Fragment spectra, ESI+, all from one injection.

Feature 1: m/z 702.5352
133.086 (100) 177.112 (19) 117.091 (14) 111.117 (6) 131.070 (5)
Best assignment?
By mass alone: 133.086 C6H13O3+, 131.070 C6H11O3+, 117.091 C6H13O2+, 111.117 C8H15+. Often a marker: 133.086 (polyethylene glycol unit); isomers are possible. No confident formula. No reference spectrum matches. tR 352 s.

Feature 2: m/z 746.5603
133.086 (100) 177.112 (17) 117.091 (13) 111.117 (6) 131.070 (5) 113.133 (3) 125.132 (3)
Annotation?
By mass alone: 133.086 C6H13O3+, 131.070 C6H11O3+, 117.091 C6H13O2+, 111.117 C8H15+. Often a marker: 133.086 (polyethylene glycol unit); isomers are possible. No confident formula. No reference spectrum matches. tR 353 s.

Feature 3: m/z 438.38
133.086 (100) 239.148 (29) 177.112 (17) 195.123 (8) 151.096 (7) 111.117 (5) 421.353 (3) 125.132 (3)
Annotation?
By mass alone: 151.096 C6H15O4+, 133.086 C6H13O3+, 111.117 C8H15+. Often a marker: 133.086 (polyethylene glycol unit); isomers are possible. No confident formula. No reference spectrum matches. tR 353 s.

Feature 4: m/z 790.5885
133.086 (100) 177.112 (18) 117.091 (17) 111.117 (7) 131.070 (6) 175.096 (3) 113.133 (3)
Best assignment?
By mass alone: 133.086 C6H13O3+, 131.070 C6H11O3+, 117.091 C6H13O2+, 111.117 C8H15+. Often a marker: 133.086 (polyethylene glycol unit); isomers are possible. No confident formula. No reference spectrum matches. tR 354 s.

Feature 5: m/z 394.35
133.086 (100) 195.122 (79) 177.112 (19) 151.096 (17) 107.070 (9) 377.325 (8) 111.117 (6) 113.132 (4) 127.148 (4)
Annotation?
By mass alone: 133.086 C6H13O3+, 111.117 C8H15+, 107.070 C4H11O3+. Often a marker: 133.086 (polyethylene glycol unit); isomers are possible. No confident formula. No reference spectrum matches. tR 354 s.

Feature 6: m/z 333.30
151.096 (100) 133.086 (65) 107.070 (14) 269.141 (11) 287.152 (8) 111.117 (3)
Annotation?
By mass alone: 133.086 C6H13O3+, 107.070 C4H11O3+. Often a marker: 133.086 (polyethylene glycol unit); isomers are possible. No confident formula. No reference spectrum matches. tR 354 s.

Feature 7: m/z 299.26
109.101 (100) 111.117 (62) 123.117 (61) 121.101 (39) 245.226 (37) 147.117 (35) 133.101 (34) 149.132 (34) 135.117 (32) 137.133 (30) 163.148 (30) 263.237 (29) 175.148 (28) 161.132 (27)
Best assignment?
By mass alone: 137.133 C10H17+, 123.117 C9H15+, 111.117 C8H15+, 109.101 C8H13+. No confident formula. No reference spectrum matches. tR 356 s.

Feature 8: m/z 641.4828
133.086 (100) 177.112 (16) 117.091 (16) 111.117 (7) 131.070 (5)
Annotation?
By mass alone: 133.086 C6H13O3+, 117.091 C6H13O2+, 111.117 C8H15+. Often a marker: 133.086 (polyethylene glycol unit); isomers are possible. No confident formula. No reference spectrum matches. tR 357 s.

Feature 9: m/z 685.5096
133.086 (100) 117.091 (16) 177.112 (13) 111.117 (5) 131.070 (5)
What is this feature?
By mass alone: 133.086 C6H13O3+, 131.070 C6H11O3+, 117.091 C6H13O2+, 111.117 C8H15+. Often a marker: 133.086 (polyethylene glycol unit); isomers are possible. No confident formula. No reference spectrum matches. tR 357 s.

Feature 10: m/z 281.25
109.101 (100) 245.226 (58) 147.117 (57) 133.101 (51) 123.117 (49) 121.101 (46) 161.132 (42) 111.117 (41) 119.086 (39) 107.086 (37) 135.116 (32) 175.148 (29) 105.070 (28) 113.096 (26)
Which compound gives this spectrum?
No confident formula. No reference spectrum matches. tR 357 s.

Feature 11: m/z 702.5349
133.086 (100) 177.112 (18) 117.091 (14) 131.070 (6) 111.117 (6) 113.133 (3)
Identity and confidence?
By mass alone: 133.086 C6H13O3+, 131.070 C6H11O3+, 117.091 C6H13O2+, 111.117 C8H15+. Often a marker: 133.086 (polyethylene glycol unit); isomers are possible. No confident formula. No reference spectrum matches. tR 358 s.

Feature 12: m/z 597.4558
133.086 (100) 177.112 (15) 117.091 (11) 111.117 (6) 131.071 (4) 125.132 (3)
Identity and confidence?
By mass alone: 133.086 C6H13O3+, 117.091 C6H13O2+, 111.117 C8H15+. Often a marker: 133.086 (polyethylene glycol unit); isomers are possible. No confident formula. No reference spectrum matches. tR 358 s.

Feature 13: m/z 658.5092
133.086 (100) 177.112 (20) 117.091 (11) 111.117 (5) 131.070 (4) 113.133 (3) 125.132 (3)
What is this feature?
By mass alone: 133.086 C6H13O3+, 117.091 C6H13O2+, 111.117 C8H15+. Often a marker: 133.086 (polyethylene glycol unit); isomers are possible. No confident formula. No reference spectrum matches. tR 359 s.

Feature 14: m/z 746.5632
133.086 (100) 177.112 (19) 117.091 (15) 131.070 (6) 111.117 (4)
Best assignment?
By mass alone: 133.086 C6H13O3+, 131.070 C6H11O3+, 117.091 C6H13O2+. Often a marker: 133.086 (polyethylene glycol unit); isomers are possible. No confident formula. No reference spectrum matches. tR 359 s.

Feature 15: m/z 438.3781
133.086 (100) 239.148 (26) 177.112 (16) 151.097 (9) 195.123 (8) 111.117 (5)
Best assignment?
By mass alone: 151.097 C6H15O4+, 133.086 C6H13O3+, 111.117 C8H15+. Often a marker: 133.086 (polyethylene glycol unit); isomers are possible. No confident formula. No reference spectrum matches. tR 360 s.

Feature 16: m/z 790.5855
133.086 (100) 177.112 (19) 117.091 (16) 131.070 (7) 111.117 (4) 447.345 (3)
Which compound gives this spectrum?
By mass alone: 133.086 C6H13O3+, 131.070 C6H11O3+, 117.091 C6H13O2+. Often a marker: 133.086 (polyethylene glycol unit); isomers are possible. No confident formula. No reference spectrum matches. tR 360 s.

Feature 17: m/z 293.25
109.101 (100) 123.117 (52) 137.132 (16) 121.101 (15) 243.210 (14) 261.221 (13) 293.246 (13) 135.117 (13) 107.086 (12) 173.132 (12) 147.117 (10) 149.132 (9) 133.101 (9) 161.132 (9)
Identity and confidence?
No confident formula. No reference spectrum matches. tR 360 s.

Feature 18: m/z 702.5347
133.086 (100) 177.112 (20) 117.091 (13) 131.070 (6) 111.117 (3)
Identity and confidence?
By mass alone: 133.086 C6H13O3+, 131.070 C6H11O3+, 117.091 C6H13O2+. Often a marker: 133.086 (polyethylene glycol unit); isomers are possible. No confident formula. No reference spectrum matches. tR 364 s.

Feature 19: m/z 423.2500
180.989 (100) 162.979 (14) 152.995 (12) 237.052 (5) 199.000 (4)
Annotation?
No confident formula. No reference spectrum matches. tR 365 s.

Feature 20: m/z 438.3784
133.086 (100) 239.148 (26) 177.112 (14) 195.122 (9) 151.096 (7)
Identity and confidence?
By mass alone: 151.096 C6H15O4+, 133.086 C6H13O3+. Often a marker: 133.086 (polyethylene glycol unit); isomers are possible. No confident formula. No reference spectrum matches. tR 365 s.

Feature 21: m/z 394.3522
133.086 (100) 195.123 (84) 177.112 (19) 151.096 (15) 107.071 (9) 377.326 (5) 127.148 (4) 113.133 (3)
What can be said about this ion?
By mass alone: 151.096 C6H15O4+, 133.086 C6H13O3+, 107.071 C4H11O3+. Often a marker: 133.086 (polyethylene glycol unit); isomers are possible. No confident formula. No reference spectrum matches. tR 365 s.

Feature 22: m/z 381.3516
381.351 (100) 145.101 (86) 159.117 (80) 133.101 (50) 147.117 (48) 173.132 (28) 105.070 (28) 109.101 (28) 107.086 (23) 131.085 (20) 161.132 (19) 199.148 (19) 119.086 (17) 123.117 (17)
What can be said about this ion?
By mass alone: 173.132 C13H17+, 161.132 C12H17+, 159.117 C12H15+, 147.117 C11H15+, 145.101 C11H13+, 133.101 C10H13+, 131.085 C10H11+, 123.117 C9H15+, 119.086 C9H11+, 109.101 C8H13+, 107.086 C8H11+, 105.070 C8H9+. No confident formula. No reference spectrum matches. tR 367 s.

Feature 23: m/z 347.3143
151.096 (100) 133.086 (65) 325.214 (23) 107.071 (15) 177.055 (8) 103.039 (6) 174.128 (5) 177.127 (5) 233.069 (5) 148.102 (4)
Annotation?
By mass alone: 151.096 C6H15O4+, 133.086 C6H13O3+, 107.071 C4H11O3+, 103.039 C4H7O3+. Often a marker: 133.086 (polyethylene glycol unit); isomers are possible. No confident formula. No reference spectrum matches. tR 369 s.

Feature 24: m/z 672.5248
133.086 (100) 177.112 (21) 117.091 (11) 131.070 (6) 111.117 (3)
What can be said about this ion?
By mass alone: 133.086 C6H13O3+, 131.070 C6H11O3+, 117.091 C6H13O2+. Often a marker: 133.086 (polyethylene glycol unit); isomers are possible. No confident formula. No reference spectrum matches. tR 369 s.

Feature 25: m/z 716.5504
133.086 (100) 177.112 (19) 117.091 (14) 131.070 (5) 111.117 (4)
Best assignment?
By mass alone: 133.086 C6H13O3+, 131.070 C6H11O3+, 117.091 C6H13O2+. Often a marker: 133.086 (polyethylene glycol unit); isomers are possible. No confident formula. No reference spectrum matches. tR 370 s.

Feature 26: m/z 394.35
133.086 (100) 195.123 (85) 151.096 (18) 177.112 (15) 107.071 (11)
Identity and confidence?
By mass alone: 151.096 C6H15O4+, 133.086 C6H13O3+, 107.071 C4H11O3+. Often a marker: 133.086 (polyethylene glycol unit); isomers are possible. No confident formula. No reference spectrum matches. tR 372 s.

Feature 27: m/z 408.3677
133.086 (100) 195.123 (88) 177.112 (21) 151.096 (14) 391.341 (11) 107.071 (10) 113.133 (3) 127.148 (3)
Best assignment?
By mass alone: 151.096 C6H15O4+, 133.086 C6H13O3+, 107.071 C4H11O3+. Often a marker: 133.086 (polyethylene glycol unit); isomers are possible. No confident formula. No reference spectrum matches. tR 373 s.

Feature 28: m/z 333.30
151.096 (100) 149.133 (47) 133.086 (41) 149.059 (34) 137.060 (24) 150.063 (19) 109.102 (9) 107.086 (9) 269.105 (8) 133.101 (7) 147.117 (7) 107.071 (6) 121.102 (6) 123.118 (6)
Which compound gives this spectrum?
By mass alone: 151.096 C6H15O4+, 133.101 C10H13+, 133.086 C6H13O3+, 107.086 C8H11+. Often a marker: 133.086 (polyethylene glycol unit); isomers are possible. No confident formula. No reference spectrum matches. tR 374 s.

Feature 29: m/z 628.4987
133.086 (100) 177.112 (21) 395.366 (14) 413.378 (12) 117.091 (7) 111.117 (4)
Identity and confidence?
By mass alone: 133.086 C6H13O3+, 117.091 C6H13O2+. Often a marker: 133.086 (polyethylene glycol unit); isomers are possible. No confident formula. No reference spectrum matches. tR 375 s.

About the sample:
The study covers: Homo sapiens, Felis catus
MS platform: qExactive
Study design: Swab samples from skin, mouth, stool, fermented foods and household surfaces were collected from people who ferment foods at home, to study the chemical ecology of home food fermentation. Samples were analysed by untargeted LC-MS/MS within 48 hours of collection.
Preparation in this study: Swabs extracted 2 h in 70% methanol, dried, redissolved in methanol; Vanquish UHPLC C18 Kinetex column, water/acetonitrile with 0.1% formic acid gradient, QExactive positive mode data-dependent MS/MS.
Extract: 70% methanol swab extract
Method: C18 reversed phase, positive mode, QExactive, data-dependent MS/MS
Dataset: Fermentation Festival Samples GNPS
Keywords: Fermentation
